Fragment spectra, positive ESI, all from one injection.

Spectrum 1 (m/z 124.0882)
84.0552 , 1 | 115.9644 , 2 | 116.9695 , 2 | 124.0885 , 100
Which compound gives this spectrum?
Ion formula probably C6H10N3+. This scan alone may not settle the call. It comes off at 723 s.

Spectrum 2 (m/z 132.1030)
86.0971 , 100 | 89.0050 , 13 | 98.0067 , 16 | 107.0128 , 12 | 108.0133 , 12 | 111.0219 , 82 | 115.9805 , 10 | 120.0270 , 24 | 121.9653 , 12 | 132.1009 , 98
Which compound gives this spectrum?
Mass differences fit CH2O2 to 86.0971. Small ions: 86.0971 C5H12N+. Commonly read as 86.0971 (leucine or isoleucine immonium), though other structures fit. It comes off at 708 s.

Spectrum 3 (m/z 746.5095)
164.0092 , 15 C2H8NNaO4P+ | 184.0759 , 12 | 385.2746 , 11 | 601.5209 , 16 | 602.5262 , 12 | 605.4930 , 10 C39H66NaO3+ | 609.5320 , 16 C39H70NaO3+ | 703.4670 , 47 C39H69NaO7P+ | 743.5412 , 11 | 746.5115 , 100 precursor
What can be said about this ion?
Ion formula probably C41H74NNaO7P+. Class: Glycerophospholipids. Estimated probability 0.81. It comes off at 700 s.

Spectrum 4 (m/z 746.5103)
164.0098 , 13 C2H8NNaO4P+ | 184.0769 , 20 C12H10NO+ | 385.2716 , 14 | 601.5192 , 16 | 602.5214 , 24 | 609.5262 , 22 C39H70NaO3+ | 703.4664 , 29 C39H69NaO7P+ | 704.4752 , 12 C38H68NNaO7P+ | 743.5366 , 12 | 746.5104 , 100 precursor
What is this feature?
Ion formula probably C41H74NNaO7P+. Class: Glycerophospholipids. This scan alone may not settle the call. Estimated probability 0.78. It comes off at 701 s.

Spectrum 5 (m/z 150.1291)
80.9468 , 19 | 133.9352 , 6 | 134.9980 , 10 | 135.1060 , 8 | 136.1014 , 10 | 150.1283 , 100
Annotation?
Ion formula probably C10H16N+. This scan alone may not settle the call. It comes off at 743 s.

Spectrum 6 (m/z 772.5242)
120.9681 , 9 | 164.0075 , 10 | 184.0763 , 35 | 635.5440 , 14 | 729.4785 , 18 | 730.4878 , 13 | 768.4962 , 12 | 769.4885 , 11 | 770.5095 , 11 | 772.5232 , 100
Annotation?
No confident match or formula. It comes off at 713 s.

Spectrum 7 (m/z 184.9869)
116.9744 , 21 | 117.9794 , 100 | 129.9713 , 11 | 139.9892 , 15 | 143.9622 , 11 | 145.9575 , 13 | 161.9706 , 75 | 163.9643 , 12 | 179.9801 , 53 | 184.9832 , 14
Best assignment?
Reads as inorganic or metal-containing ion. Estimated probability 0.80. It comes off at 711 s.

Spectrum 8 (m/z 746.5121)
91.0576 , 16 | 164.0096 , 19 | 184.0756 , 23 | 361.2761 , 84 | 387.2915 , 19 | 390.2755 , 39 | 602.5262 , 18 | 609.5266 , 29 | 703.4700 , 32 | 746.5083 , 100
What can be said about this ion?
No confident match or formula. It comes off at 715 s.

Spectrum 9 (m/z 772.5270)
120.9688 , 21 C2H2O4P+ | 164.0107 , 20 | 184.0757 , 60 | 195.0064 , 23 | 635.5501 , 20 | 729.4846 , 40 C41H71NaO7P+ | 730.4881 , 26 C40H70NNaO7P+ | 768.4872 , 23 | 768.5468 , 21 | 772.5286 , 100 precursor
Annotation?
Ion formula probably C43H76NNaO7P+. This ion alone may not settle the call. Estimated probability 0.79. It comes off at 723 s.

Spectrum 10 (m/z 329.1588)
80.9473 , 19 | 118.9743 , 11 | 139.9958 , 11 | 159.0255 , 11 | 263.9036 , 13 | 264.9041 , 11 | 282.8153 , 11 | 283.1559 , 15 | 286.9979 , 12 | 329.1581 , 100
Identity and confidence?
Mass differences fit CH2O2 to 283.1559. It comes off at 751 s.

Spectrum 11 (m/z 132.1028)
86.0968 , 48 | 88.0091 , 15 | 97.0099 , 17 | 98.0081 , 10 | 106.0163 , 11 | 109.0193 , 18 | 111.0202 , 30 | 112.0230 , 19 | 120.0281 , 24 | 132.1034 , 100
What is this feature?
[M+H]+ of C6H13NO2; a weak lead is Leucine, CC(C)CC(N)C(=O)O or something close to it. It comes off at 701 s.

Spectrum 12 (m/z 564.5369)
250.2536 , 10 C17H32N+ | 262.2545 , 99 C18H32N+ | 263.2580 , 14 | 280.2652 , 14 C18H34NO+ | 281.2697 , 4 | 528.5171 , 8 C36H66NO+ | 546.5247 , 100 C36H68NO2+ | 547.5278 , 30 | 548.5272 , 5 | 561.3262 , 5
Annotation?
Tentatively the lipid Cer 36:2;O2 (C36H69NO3, [M+H]+). Estimated probability 0.57. It comes off at 734 s.

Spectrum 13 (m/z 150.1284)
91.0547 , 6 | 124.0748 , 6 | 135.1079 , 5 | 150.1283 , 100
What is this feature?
Ion formula probably C10H16N+. It comes off at 744 s.

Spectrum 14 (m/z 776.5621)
184.0747 , 100 C5H15NO4P+ | 385.2731 , 29 C18H42O6P+ | 633.5276 , 10 | 635.5447 , 46 C43H71O3+ | 636.5430 , 21 | 772.5168 , 10 | 773.5220 , 17 | 774.5431 , 38 | 774.5952 , 26 | 776.5582 , 82 precursor
What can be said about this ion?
Ion formula probably C45H79NO7P+. Estimated probability 0.58. It comes off at 703 s.

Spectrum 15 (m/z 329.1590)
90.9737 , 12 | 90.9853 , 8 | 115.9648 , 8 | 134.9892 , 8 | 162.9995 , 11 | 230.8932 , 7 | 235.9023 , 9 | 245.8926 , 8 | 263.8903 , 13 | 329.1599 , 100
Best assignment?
Unassigned. It comes off at 753 s.

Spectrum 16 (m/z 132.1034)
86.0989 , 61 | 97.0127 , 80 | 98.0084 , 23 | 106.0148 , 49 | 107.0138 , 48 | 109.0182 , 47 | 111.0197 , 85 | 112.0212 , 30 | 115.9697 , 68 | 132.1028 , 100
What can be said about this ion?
Ion C6H14NO2+, likely [M+H]+ of C6H13NO2; structure open. Some main peaks are unassigned, so the spectrum may be mixed. It comes off at 721 s.

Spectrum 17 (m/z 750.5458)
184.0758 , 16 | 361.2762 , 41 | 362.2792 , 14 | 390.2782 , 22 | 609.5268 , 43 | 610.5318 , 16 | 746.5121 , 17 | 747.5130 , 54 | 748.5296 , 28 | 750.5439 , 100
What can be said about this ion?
Ion formula C43H77NO7P+; adduct and structure open. It comes off at 709 s.

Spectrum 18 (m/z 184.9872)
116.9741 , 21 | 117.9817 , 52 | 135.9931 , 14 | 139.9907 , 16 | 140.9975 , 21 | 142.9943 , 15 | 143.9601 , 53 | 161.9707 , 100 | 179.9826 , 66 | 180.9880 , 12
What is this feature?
Reads as inorganic or metal-containing ion. Estimated probability 0.80. It comes off at 743 s.

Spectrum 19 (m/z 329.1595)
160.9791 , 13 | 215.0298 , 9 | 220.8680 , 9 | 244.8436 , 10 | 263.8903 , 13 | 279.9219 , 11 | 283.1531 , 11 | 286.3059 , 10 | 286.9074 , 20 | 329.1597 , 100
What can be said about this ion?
Mass differences fit CH2O2 to 283.1531. It comes off at 742 s.

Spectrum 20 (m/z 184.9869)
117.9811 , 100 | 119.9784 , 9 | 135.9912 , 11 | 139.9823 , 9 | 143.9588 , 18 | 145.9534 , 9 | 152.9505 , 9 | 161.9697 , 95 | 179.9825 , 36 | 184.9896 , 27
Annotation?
Reads as inorganic or metal-containing ion. Estimated probability 0.80. It comes off at 744 s.

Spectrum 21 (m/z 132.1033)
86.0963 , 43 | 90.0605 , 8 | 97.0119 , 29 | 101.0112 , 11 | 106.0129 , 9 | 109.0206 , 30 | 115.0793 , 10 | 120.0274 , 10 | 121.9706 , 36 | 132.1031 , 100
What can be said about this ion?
Ion formula probably C6H14NO2+. It comes off at 741 s.

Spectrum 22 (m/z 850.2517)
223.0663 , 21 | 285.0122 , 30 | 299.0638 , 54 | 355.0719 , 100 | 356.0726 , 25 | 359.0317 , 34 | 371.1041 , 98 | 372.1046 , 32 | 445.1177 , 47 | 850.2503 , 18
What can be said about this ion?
Reads as siloxane background ion. Estimated probability 0.95. It comes off at 702 s.

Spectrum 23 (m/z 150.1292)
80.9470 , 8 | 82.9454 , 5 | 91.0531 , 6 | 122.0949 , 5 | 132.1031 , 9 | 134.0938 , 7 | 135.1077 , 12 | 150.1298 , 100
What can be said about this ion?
Ion formula probably C10H16N+. This scan alone may not settle the call. It comes off at 746 s.

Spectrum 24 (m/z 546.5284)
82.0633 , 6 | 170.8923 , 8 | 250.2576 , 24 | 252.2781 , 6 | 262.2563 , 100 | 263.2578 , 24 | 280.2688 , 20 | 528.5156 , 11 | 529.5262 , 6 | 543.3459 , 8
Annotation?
Formula candidates: C36H68NO2+ 0.83. If C36H68NO2+: fragment formulas: 528.5156 C36H66NO+, 262.2563 C18H32N+, 250.2576 C17H32N+. It comes off at 733 s.

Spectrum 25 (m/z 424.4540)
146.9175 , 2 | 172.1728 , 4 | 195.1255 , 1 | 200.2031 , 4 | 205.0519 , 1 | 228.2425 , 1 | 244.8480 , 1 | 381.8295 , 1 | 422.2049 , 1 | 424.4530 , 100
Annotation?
Ion formula probably C28H58NO+. This scan alone may not settle the call. It comes off at 732 s.

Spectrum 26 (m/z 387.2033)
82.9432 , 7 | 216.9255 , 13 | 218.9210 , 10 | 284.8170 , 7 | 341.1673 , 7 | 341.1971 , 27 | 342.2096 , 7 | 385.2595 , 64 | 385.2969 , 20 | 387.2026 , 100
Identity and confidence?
Mass differences fit CH2O2 to 341.1971. It comes off at 722 s.

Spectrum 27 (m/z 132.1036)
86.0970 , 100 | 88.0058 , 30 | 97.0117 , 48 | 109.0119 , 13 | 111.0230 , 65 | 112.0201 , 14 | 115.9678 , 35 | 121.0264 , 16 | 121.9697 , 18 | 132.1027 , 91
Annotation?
[M+H]+ of C6H13NO2; a weak lead is Leucine, CC(C)CC(N)C(=O)O or something close to it. Some main peaks are unassigned, so the spectrum may be mixed. It comes off at 709 s.

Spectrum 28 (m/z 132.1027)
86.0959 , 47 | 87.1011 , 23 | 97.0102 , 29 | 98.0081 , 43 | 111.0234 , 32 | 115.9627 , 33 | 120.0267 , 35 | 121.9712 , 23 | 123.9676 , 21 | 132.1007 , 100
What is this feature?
Small ions: 86.0959 C5H12N+. Commonly read as 86.0959 (leucine or isoleucine immonium), though other structures fit. It comes off at 706 s.

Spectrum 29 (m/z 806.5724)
86.0975 , 3 | 87.0425 , 3 | 179.0354 , 3 | 183.0907 , 3 | 184.0748 , 100 C5H15NO4P+ | 293.7086 , 3 | 313.2849 , 3 | 623.4996 , 14 | 624.5137 , 4 | 806.5716 , 27 precursor
What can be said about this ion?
Probably PC 38:6, C46H80NO8P, as [M+H]+. Estimated probability 0.75. It comes off at 732 s.

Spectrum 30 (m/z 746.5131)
184.0755 , 37 | 361.2760 , 88 C23H37O3+ | 387.2892 , 42 C25H39O3+ | 390.2805 , 22 | 601.5182 , 26 | 602.5290 , 30 C42H68NO+ | 609.5278 , 51 C41H69O3+ | 703.4732 , 24 C41H68O7P+ | 743.5428 , 24 | 746.5117 , 100 precursor
Identity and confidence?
Ion formula probably C43H73NO7P+. Class: Glycerophospholipids. Estimated probability 0.82. It comes off at 718 s.

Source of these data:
Organism or sample type: Mus musculus
Instrument: Bruker impact HD (Q-TOF)
Preparation in this study: Tissue and biofluid extracts analysed by LC-MS/MS on a Bruker impact HD Q-TOF.
Study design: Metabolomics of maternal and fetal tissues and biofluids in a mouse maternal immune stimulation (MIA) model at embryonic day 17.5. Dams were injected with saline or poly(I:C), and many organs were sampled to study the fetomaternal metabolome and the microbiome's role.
Material: fetal brain
Time: embryonic day 17.5
Treatment: saline (vehicle control)
Study: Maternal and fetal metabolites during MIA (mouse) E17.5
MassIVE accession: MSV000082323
